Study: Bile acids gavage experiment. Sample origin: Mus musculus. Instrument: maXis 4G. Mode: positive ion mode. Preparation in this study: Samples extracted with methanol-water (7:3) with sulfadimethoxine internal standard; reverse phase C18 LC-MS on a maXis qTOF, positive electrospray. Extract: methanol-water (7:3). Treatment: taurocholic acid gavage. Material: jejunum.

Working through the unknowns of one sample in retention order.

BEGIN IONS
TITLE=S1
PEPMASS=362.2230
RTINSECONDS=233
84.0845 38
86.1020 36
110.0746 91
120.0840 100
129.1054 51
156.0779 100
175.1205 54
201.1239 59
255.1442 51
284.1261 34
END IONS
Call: No annotation.

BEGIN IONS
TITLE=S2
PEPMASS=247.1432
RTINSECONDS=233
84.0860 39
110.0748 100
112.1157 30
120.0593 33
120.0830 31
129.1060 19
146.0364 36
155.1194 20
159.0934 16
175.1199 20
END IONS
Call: Not annotated.

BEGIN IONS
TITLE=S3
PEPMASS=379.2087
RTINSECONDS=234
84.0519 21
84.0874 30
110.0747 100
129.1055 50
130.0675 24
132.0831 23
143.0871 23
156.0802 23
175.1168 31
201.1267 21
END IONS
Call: Tentative composition C21H31O6+. Much of the strong signal is not assigned to this ion.

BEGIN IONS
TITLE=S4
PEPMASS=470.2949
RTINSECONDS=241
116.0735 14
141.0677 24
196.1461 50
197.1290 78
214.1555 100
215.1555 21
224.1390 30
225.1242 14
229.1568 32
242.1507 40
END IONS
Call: Tentative composition C22H40N5O6+. Estimated probability 0.69.
Candidates for C22H39N5O6 [M+H]+, with the chance of each: Gln-Leu-Leu-Pro, CC(C)CC(NC(=O)C(N)CCC(N)=O)C(=O)NC(CC(C)C)C(=O)N1CCCC1C(=O)O (0.17) | something else (0.83)
Assigned peaks: 242.1507 C11H20N3O3+ | 229.1568 C14H19N3+• | 225.1242 C11H17N2O3+ | 224.1390 C11H18N3O2+ | 214.1555 C10H20N3O2+ | 197.1290 C10H17N2O2+

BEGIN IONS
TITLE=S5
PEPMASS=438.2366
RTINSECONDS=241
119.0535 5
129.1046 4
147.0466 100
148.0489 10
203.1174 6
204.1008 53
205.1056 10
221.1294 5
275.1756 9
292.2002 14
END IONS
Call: Composition C25H32N3O4+; not identified further. A better scan would help confirm this. Much of the strong signal is not assigned to this ion.

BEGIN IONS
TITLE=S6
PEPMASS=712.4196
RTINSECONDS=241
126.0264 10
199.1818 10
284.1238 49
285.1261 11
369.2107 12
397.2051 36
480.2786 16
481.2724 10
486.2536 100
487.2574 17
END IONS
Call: Likely formula C33H57N7O10 ([M+H]+, ion C33H58N7O10+). Estimated probability 0.88.
Assigned peaks: 486.2536 C16H36N7O10+ | 397.2051 C13H29N6O8+ | 284.1238 C12H18N3O5+

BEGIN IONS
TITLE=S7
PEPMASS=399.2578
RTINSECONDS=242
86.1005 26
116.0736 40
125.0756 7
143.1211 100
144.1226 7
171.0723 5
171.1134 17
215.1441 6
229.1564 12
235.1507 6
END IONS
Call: Likely formula C19H34N4O5 ([M+H]+, ion C19H35N4O5+). Much of the strong signal is not assigned to this ion.

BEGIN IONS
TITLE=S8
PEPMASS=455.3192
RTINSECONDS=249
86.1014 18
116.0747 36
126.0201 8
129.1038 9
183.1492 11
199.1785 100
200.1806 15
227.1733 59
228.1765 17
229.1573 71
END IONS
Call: Tentative composition C23H43N4O5+.

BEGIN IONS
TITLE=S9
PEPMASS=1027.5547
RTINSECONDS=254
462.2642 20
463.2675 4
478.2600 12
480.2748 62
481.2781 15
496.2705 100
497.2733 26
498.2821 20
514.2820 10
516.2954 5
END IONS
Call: Tentative composition C52H87N2O14S2+. A better scan would help confirm this. Estimated probability 0.90.
Assigned peaks: 498.2821 C33H40NOS+ | 462.2642 C29H36NO4+

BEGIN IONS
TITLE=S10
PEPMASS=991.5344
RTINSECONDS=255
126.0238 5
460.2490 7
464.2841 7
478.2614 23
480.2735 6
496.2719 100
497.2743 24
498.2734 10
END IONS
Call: Tentative composition C52H83N2O12S2+. This ion alone may not settle the call. Estimated probability 0.77.
Assigned peaks: 460.2490 C29H34NO4+

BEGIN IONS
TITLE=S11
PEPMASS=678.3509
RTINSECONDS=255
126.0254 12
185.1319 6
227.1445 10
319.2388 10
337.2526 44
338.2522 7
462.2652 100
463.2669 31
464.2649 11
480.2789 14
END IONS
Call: [M+H]+ of C32H55NO12S; a weak lead is CC(CCC(=O)NCCS(=O)(=O)O)C1CCC2C3C(O)CC4CC(OC5OC(CO)C(O)C(O)C5O)CCC4(C)C3CC(O)C12C or something close to it. Estimated probability 0.52.
Candidates for C32H55NO12S [M+H]+, with the chance of each: CC(CCC(=O)NCCS(=O)(=O)O)C1CCC2C3C(O)CC4CC(OC5OC(CO)C(O)C(O)C5O)CCC4(C)C3CC(O)C12C (0.43) | something else (0.57)
Assigned peaks: 464.2649 C25H38NO7+ | 338.2522 C20H36NOS+ | 337.2526 C24H33O+ | 185.1319 C14H17+

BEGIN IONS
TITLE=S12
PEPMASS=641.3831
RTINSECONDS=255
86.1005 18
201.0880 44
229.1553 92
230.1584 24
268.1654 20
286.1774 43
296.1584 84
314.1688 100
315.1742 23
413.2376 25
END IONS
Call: Tentative composition C30H53N6O9+. Estimated probability 0.55.
Assigned peaks: 286.1774 C13H24N3O4+ | 268.1654 C13H22N3O3+ | 229.1553 C11H21N2O3+

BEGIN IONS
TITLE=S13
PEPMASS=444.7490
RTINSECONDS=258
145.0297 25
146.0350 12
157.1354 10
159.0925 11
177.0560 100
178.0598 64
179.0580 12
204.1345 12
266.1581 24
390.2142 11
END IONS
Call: Unassigned.

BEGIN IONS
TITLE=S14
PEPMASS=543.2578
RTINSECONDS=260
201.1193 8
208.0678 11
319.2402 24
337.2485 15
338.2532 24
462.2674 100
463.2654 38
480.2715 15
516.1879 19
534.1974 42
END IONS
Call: Unassigned.

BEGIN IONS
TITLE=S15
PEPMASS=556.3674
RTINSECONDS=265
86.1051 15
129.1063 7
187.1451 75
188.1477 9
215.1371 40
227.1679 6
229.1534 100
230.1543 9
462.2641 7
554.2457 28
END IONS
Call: Tentative composition C27H50N5O7+. Estimated probability 0.67.
Candidates for C27H49N5O7 [M+H]+, with the chance of each: CCC(C)C(NC(=O)C(N)C(C)O)C(=O)NC(C(=O)N1CCCC1C(=O)NC(CC(C)C)C(=O)O)C(C)CC (in silico) (0.10) | something else (0.90)
Assigned peaks: 187.1451 C9H19N2O2+

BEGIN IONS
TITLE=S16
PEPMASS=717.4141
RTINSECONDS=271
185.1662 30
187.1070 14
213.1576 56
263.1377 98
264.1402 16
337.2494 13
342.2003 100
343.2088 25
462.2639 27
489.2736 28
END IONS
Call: Likely formula C36H56N6O9 ([M+H]+, ion C36H57N6O9+). A better scan would help confirm this. Estimated probability 0.72.
Assigned peaks: 462.2639 C29H36NO4+ | 337.2494 C19H33N2O3+ | 187.1070 C8H15N2O3+

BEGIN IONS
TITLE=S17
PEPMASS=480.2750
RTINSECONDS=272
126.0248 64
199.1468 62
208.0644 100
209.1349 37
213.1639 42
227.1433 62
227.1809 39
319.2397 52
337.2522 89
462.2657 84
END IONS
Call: Composition C26H42NO5S+; not identified further.

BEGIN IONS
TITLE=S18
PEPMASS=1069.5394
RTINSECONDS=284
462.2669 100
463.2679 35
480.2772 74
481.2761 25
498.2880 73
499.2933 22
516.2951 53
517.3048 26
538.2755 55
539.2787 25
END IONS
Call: Tentative composition C52H90KN2O14S2+. This ion alone may not settle the call. Estimated probability 0.65.

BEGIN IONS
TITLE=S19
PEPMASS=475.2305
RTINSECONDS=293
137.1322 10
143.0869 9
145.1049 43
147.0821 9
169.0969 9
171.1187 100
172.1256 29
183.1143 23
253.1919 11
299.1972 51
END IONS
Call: Tentative composition C27H31N4O4+.

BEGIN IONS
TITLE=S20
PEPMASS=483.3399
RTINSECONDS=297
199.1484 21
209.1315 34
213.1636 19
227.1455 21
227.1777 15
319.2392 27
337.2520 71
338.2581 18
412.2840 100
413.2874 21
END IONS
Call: [M+NH4]+ of C26H43NO6; best candidate, uncertain: glycocholic acid, CC(CCC(=O)NCC(=O)O)C1CCC2C3C(O)CC4CC(O)CCC4(C)C3CC(O)C12C. Estimated probability 0.69.
Candidates for C26H43NO6 [M+NH4]+, with the chance of each: glycocholic acid, CC(CCC(=O)NCC(=O)O)C1CCC2C3C(O)CC4CC(O)CCC4(C)C3CC(O)C12C (0.69) | glycohyocholic acid, CC(CCC(=O)NCC(=O)O)C1CCC2C3C(O)C(O)C4CC(O)CCC4(C)C3CCC12C (0.06) | CC(CCC(=O)NCC(=O)O)C1CCC2C3(O)CCC4CC(O)CCC4(C)C3CC(O)C12C (0.03) | something else (0.22)
Assigned peaks: 412.2840 C26H38NO3+ | 337.2520 C24H33O+ | 319.2392 C19H31N2O2+ | 213.1636 C16H21+ | 199.1484 C15H19+

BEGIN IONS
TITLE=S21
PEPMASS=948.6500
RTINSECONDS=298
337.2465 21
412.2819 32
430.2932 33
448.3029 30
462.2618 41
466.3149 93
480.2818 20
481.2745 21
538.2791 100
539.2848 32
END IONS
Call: [2M+NH4]+ of C26H43NO6; a weak lead is glycocholic acid, CC(CCC(=O)NCC(=O)O)C1CCC2C3C(O)CC4CC(O)CCC4(C)C3CC(O)C12C or something close to it. This ion alone may not settle the call. Estimated probability 0.57.
Assigned peaks: 538.2791 C28H42O10+• | 480.2818 C22H42NO10+ | 448.3029 C21H42N3O7+ | 412.2819 C21H38N3O5+

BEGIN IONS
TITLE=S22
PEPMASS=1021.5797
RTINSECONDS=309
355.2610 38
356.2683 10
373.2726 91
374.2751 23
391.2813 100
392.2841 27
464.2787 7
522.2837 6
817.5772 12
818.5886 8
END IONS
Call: Tentative composition C52H90N2NaO12S2+. A better scan would help confirm this. Estimated probability 0.82.

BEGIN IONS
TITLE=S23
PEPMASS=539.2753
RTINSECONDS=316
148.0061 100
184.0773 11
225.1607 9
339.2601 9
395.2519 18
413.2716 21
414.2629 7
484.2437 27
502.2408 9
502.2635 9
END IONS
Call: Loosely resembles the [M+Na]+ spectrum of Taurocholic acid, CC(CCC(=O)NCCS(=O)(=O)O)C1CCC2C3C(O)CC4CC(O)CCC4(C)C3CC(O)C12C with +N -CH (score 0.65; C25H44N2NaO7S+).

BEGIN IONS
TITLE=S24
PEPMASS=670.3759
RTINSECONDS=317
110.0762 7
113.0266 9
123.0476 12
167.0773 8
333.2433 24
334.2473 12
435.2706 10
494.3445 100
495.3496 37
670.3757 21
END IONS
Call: Tentative composition C34H56NO12+. Estimated probability 0.90.
Assigned peaks: 670.3757 precursor | 333.2433 C21H33O3+

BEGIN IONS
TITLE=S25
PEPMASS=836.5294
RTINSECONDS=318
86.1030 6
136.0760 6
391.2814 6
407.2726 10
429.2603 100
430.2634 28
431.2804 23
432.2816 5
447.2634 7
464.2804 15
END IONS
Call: Tentative composition C48H76NaO10+. What was isolated is the M+1 isotope of that ion. Estimated probability 0.66.

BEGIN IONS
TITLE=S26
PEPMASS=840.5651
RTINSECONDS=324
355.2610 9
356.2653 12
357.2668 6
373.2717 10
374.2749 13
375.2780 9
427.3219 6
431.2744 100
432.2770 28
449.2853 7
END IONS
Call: Composition C48H80NaO10+; not identified further. What was isolated is the M+1 isotope of that ion. Estimated probability 0.95.

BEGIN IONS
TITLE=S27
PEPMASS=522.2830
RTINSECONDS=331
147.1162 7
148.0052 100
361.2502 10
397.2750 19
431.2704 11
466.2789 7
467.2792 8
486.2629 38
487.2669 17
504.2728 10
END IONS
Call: Composition C26H45NNaO6S+; not identified further.

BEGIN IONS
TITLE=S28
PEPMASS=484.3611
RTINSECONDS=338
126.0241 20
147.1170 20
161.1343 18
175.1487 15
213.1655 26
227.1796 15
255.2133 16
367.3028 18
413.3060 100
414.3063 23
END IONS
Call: [M+NH4]+ of C27H46O6; a weak lead is CC(CCC(O)C(C)C(=O)O)C1CCC2C3C(O)CC4CC(O)CCC4(C)C3CC(O)C12C or something close to it. Likely class: Steroids and steroid derivatives. Estimated probability 0.59.
Candidates for C27H46O6 [M+NH4]+, with the chance of each: CC(CCC(O)C(C)C(=O)O)C1CCC2C3C(O)CC4CC(O)CCC4(C)C3CC(O)C12C (0.18) | CC(CCCC(CO)C(=O)O)C1CCC2C3C(O)CC4CC(O)CCC4(C)C3CC(O)C12C (0.15) | CC(CC(O)CC(C)C1CCC2C3C(O)CC4CC(O)CCC4(C)C3CC(O)C12C)C(=O)O (0.07) | CCC1C(O)C2C(CC(O)C3(C)C(C(C)CC(CO)C(=O)O)CCC23)C2(C)CCC(O)CC12 (0.06) | CC(CCCC(C)C1CCC2C3C(O)C(O)C4CC(O)CCC4(C)C3CC(O)C12C)C(=O)O (0.04) | something else (0.50)
Assigned peaks: 413.3060 C27H41O3+ | 227.1796 C17H23+ | 175.1487 C13H19+ | 147.1170 C11H15+

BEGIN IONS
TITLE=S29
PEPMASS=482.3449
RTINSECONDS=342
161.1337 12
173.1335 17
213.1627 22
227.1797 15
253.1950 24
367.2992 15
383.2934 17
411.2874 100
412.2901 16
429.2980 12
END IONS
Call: Fragments with one fitting formula: 173.1335 C13H17+.

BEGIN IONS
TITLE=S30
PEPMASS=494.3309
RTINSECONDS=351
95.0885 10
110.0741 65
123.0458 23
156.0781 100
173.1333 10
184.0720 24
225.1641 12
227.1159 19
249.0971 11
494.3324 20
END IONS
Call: [M+H]+ of C25H43N5O5; a weak lead is CCCCCCCCCCCCCC(=O)NCC(=O)NC(C)C(=O)NC(Cc1cnc[nH]1)C(=O)O or something close to it. Estimated probability 0.50.
Candidates for C25H43N5O5 [M+H]+, with the chance of each: CCCCCCCCCCCCCC(=O)NCC(=O)NC(C)C(=O)NC(Cc1cnc[nH]1)C(=O)O (0.22) | CCCCCCCCCCCCCC(=O)NC(C)C(=O)NCC(=O)NC(Cc1cnc[nH]1)C(=O)O (in silico) (0.04) | CC(C)CCCCCCCCCCC(=O)NC(CCC(N)=O)C(=O)NC(Cc1cnc[nH]1)C(=O)O (in silico) (0.03) | something else (0.71)
Assigned peaks: 494.3324 precursor | 225.1641 C17H21+ | 184.0720 C7H10N3O3+ | 173.1333 C13H17+
